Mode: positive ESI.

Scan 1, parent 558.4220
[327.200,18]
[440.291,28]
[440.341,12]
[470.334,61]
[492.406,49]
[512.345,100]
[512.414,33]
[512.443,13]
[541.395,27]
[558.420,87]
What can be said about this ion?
Mass differences fit NH3 to 541.395, CH2O2 to 512.414. RT = 412 s

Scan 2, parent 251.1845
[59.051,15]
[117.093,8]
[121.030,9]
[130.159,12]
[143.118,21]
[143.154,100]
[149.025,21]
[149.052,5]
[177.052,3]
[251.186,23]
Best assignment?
Fragments with one fitting formula: 143.154 C8H19N2+, 130.159 C8H20N+. RT = 446 s

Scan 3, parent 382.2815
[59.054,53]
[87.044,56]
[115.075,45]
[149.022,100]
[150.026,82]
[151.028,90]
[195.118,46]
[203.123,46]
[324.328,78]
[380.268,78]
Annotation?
Fragments with one fitting formula: 87.044 C4H7O2+. RT = 449 s

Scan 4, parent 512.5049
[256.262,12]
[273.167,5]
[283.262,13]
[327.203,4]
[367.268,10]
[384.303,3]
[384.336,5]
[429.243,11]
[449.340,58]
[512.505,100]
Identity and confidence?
Tentative composition C32H66NO3+. A better scan would help confirm this. RT = 452 s

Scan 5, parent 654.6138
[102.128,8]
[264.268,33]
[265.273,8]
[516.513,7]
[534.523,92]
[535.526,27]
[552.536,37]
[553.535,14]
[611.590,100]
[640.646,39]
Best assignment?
Fragments with one fitting formula: 102.128 C6H16N+. RT = 426 s

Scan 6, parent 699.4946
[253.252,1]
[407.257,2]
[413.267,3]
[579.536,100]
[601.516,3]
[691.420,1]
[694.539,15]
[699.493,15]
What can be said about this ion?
Tentative composition C37H73NaO8P+. A better scan would help confirm this. RT = 404 s

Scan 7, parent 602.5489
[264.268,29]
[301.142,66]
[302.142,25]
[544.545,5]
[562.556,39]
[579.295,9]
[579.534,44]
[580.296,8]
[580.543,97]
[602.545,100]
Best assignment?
Ion formula C37H73NNaO3+; adduct and structure open. Another ion of the same compound would help confirm this. RT = 462 s

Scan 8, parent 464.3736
[74.097,41] C4H12N+
[335.201,7]
[352.233,20]
[352.265,5]
[352.358,100] C23H46NO+
[371.173,9]
[371.205,35]
[371.302,6]
[371.324,8]
[464.379,24]
Annotation?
Tentative composition C28H50NO4+. (p = 0.68). RT = 401 s

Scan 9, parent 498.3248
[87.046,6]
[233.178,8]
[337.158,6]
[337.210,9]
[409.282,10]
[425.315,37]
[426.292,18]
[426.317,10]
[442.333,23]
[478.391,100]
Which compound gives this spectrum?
Tentative composition C27H48NO5S+. This spectrum alone may not be enough to confirm it. Much of the strong signal is not assigned to this ion. RT = 403 s

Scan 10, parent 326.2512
[59.051,42]
[88.113,5]
[117.089,7]
[175.134,15]
[193.148,7]
[233.176,3]
[285.168,6]
[303.183,4]
[309.228,100] C15H33O6+
[326.251,9] C15H36NO6+ precursor
Annotation?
Tentative composition C15H36NO6+. A better scan would help confirm this. (p = 0.56). RT = 418 s.
Ranked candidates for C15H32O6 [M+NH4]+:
- PPG (5), CC(O)COC(C)COC(C)COC(C)COC(C)CO (7%)
- OCCCOCCCOCCCOCCCOCCCO (7%)
- not listed (86%)

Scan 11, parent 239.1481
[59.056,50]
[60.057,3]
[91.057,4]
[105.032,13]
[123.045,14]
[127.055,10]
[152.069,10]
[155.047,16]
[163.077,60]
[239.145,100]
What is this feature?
Unknown. RT = 473 s

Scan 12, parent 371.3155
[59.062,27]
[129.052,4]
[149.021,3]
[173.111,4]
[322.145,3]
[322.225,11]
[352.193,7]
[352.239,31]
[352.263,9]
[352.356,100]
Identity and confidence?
Tentative composition C22H43O4+. A better scan would help confirm this. Much of the strong signal is not assigned to this ion. RT = 401 s

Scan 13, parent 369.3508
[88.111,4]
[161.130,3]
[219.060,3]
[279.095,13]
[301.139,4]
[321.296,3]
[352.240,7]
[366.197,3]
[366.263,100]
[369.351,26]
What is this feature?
Ion formula C27H45+; adduct and structure open. A better scan would help confirm this. Much of the strong signal is not assigned to this ion. RT = 478 s

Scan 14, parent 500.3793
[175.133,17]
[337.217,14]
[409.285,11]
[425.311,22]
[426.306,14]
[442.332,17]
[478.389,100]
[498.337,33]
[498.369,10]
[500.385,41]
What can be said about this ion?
Tentative composition C24H54NO9+. This spectrum alone may not be enough to confirm it. Much of the strong signal is not assigned to this ion. RT = 403 s

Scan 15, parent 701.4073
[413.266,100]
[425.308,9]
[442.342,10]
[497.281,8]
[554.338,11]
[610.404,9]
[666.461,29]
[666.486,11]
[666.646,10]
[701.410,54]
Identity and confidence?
Tentative composition C42H63KO4P+. Another ion of the same compound would help confirm this. RT = 456 s

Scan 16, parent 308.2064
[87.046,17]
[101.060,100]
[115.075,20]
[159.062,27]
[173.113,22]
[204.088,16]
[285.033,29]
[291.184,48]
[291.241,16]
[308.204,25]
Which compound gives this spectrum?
Unassigned. RT = 481 s

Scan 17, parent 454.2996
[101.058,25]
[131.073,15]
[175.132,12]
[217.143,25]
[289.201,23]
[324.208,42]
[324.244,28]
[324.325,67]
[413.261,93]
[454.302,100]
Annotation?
Tentative formulas, best first: C25H44NO4S+, score 0.25. RT = 458 s

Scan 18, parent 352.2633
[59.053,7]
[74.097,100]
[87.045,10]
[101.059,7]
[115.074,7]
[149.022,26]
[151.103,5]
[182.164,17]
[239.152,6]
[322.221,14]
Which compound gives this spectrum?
Fragments with one fitting formula: 87.045 C4H7O2+, 74.097 C4H12N+. RT = 400 s

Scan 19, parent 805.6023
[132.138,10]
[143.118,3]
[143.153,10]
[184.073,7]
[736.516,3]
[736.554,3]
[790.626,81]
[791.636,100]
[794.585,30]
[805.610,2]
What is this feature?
Fragments with one fitting formula: 143.153 C8H19N2+, 132.138 C7H18NO+. RT = 457 s

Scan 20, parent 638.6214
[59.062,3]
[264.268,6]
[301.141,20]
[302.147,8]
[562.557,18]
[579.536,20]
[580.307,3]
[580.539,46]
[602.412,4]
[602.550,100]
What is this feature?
Reads as inorganic or metal-containing ion. (p = 0.80). RT = 462 s

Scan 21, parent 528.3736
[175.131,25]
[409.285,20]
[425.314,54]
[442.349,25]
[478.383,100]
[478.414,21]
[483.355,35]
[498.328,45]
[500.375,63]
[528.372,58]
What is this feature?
Tentative composition C25H54NO10+. This spectrum alone may not be enough to confirm it. RT = 403 s

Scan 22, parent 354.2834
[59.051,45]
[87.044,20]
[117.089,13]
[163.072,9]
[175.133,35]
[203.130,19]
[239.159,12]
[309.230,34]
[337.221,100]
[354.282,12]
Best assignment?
Tentative composition C17H40NO6+. This spectrum alone may not be enough to confirm it. Much of the strong signal is not assigned to this ion. RT = 474 s

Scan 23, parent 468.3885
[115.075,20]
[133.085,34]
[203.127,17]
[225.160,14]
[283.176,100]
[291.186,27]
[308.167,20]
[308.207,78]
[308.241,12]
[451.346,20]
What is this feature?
Likely formula C24H50O7 ([M+NH4]+, ion C24H54NO7+). RT = 482 s

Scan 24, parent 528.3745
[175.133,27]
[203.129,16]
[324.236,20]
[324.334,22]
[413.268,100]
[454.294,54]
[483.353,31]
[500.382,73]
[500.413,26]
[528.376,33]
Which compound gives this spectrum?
Tentative composition C25H54NO10+. This spectrum alone may not be enough to confirm it. RT = 459 s

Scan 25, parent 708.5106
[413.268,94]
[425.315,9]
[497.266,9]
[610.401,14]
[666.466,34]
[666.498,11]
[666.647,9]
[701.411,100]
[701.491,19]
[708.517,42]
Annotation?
Mass differences fit C2H2O to 666.498, C3H6 to 666.466. RT = 457 s

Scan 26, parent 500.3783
[59.051,5]
[149.022,100] C8H5O3+
[167.033,10] C8H7O4+
[233.171,5]
[279.158,10]
[391.283,34]
[440.286,20]
[440.320,15] C21H46NO8+
[483.357,15]
[500.378,19] C24H54NO9+ precursor
Best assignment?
Tentatively PPG (8), CC(O)COC(C)COC(C)COC(C)COC(C)COC(C)COC(C)COC(C)CO or a related isomer (C24H50O9, [M+NH4]+). This spectrum alone may not be enough to confirm it. (p = 0.51). RT = 447 s.
Ranked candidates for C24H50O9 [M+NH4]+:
- PPG (8), CC(O)COC(C)COC(C)COC(C)COC(C)COC(C)COC(C)COC(C)CO (43%)
- not listed (57%)

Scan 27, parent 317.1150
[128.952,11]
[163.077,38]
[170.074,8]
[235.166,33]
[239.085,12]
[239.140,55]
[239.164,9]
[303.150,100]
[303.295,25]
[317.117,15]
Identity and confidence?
Ion formula C16H22KO4+; adduct and structure open. Another ion of the same compound would help confirm this. Much of the strong signal is not assigned to this ion. RT = 398 s

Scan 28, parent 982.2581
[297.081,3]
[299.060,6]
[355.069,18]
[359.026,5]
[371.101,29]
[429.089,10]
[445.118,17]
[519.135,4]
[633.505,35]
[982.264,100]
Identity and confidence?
Reads as siloxane background ion. (p = 0.95). RT = 492 s

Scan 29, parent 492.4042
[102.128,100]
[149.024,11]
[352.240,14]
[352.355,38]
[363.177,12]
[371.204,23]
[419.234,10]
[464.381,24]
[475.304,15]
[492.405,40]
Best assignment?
Tentative formulas, best first: C30H54NO4+, score 0.25. Fragments with one fitting formula: 102.128 C6H16N+. RT = 401 s

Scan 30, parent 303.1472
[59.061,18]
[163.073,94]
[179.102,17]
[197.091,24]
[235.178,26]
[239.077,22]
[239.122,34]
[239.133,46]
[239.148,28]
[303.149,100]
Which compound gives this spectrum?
Tentative composition C16H22NaO4+. The selected precursor is its M+2 isotope peak. RT = 398 s

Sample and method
Organism: Mus musculus
Run type: standard
Material: lipid standards
Method: QTOF positive mode
Study: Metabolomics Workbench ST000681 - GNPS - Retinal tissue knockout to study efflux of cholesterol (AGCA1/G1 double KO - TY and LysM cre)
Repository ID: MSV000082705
